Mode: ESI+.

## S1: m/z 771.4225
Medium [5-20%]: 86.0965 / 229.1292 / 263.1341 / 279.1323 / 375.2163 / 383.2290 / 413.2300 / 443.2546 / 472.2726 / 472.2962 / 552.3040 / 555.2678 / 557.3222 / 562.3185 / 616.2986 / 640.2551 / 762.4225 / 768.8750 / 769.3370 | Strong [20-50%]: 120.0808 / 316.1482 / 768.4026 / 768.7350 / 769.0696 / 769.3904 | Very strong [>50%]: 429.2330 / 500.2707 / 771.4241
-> Fragments with one fitting formula: 120.0808 C8H10N+, 86.0965 C5H12N+. Eluted at 4.2 min.

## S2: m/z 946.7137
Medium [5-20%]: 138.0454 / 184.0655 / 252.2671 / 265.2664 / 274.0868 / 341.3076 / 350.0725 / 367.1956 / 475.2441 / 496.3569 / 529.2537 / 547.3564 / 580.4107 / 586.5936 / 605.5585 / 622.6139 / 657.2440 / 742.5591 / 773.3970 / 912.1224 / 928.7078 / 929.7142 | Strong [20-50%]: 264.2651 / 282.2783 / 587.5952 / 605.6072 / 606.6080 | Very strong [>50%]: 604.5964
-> Tentative composition C52H100NO13+. Eluted at 7.3 min.

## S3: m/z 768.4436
Medium [5-20%]: 86.0987 / 120.0795 / 136.0732 / 181.0890 / 199.1857 / 211.1512 / 228.1391 [C15H18NO+] / 272.1588 / 303.1494 / 327.2006 [C14H31O8+] / 329.0645 / 375.2097 / 403.2007 [C23H32O4P+] / 506.2881 [C24H45NO8P+] / 510.2431 [C22H41NO10P+] / 516.2878 [C29H43NO5P+] / 532.1858 / 535.2661 [C25H44O10P+] / 618.9063 / 680.8531 / 710.5292 / 731.0633 / 731.3729 / 766.1574 / 766.6525 | Strong [20-50%]: 187.1461 / 215.1367 | Very strong [>50%]: 184.0732
-> Tentatively the lipid PS 34:6;O (C40H66NO11P, [M+H]+). Estimated probability 0.58. Eluted at 5.8 min.

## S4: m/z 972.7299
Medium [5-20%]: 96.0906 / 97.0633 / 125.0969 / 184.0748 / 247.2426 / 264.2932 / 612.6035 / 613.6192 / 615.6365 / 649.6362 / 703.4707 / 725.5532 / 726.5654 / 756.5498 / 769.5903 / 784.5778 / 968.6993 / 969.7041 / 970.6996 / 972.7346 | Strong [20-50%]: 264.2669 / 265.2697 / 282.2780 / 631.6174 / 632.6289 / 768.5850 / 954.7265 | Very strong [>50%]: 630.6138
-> Composition C54H102NO13+; not identified further. Eluted at 10.4 min.

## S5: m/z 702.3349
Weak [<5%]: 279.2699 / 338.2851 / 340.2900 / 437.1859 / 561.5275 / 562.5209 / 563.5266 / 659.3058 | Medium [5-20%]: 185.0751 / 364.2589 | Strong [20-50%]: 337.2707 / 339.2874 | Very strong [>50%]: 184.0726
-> Tentative formulas, best first: C40H46F2N3O6+ (75% of fragment height). Top candidate: [M+H]+ of C40H45F2N3O6. Eluted at 6.3 min.

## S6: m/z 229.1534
Weak [<5%]: 84.0436 / 95.0617 / 111.0735 / 112.0880 / 118.0859 [C5H12NO2+] / 138.1286 / 139.0877 / 141.1057 / 159.0909 [C10H11N2+] / 167.0923 | Medium [5-20%]: 87.0997 / 117.0758 / 129.1005 / 130.0877 / 181.1343 [C10H17N2O+] / 185.1276 [C9H17N2O2+] / 194.1182 [C11H16NO2+] | Strong [20-50%]: 84.0817 [C5H10N+] / 86.0954 [C5H12N+] / 110.0712 | Very strong [>50%]: 116.0701 [C5H10NO2+]
-> Tentative composition C11H21N2O3+. Possibly formed in the source. Estimated probability 0.70. Eluted at 0.6 min.

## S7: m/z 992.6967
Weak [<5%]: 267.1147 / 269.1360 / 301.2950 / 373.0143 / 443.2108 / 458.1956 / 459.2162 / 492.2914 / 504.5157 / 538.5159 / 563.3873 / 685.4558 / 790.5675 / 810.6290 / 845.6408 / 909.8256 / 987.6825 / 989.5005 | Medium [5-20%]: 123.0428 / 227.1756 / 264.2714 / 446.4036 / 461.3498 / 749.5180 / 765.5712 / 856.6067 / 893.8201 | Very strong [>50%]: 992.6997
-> Tentative composition C54H99NNaO13+. Another ion of the same compound would help confirm this. Eluted at 11.5 min.

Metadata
Sample origin: Homo sapiens
MS platform: maXis
Clinical group: cystic fibrosis
Extract: ethyl acetate and methanol
Material: sputum
Method: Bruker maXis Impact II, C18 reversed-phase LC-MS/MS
Study: Longitudinal CF Sputum Samples
